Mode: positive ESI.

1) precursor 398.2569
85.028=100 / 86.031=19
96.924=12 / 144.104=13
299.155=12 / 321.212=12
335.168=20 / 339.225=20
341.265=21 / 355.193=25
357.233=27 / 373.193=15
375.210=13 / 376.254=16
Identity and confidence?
Small ions: 85.028 C4H5O2+. No formula scored well. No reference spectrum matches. Retention time: 6.4 min.

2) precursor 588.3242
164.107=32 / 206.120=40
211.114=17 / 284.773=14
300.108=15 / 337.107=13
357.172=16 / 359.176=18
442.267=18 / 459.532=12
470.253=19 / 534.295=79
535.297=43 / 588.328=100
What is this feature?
Mass differences fit 3 H2O to 534.295, C6H10O4 to 442.267. No formula scored well. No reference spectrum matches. Retention time: 2.7 min.

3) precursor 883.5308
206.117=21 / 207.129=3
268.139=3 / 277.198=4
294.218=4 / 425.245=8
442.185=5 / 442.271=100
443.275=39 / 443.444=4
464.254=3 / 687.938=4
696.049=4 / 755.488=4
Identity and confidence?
Ion formula probably C50H71N6O8+. This scan alone may not settle the call. Confidence 0.86. Retention time: 2.6 min.
Fragment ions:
442.271 = C25H36N3O4+
294.218 = C16H28N3O2+
277.198 = C10H25N6O3+
206.117 = C12H16NO2+

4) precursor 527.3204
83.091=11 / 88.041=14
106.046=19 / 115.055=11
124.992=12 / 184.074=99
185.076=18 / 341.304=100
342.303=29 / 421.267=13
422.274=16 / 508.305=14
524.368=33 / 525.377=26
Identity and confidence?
Tentatively the lipid LPS 18:0 (C24H48NO9P, [M+H]+). The selected precursor is its M+1 isotope peak. Confidence 0.61. Retention time: 6.9 min.

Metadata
Species: Homo sapiens
Acquired on: impact
Method: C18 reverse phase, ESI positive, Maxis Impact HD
Material: feces
Clinical group: healthy
Extract: ethanol-water (9:1)
Time: day 0
Project: Malawi Legume Study
Keywords: Stool, metabolomics
Accession: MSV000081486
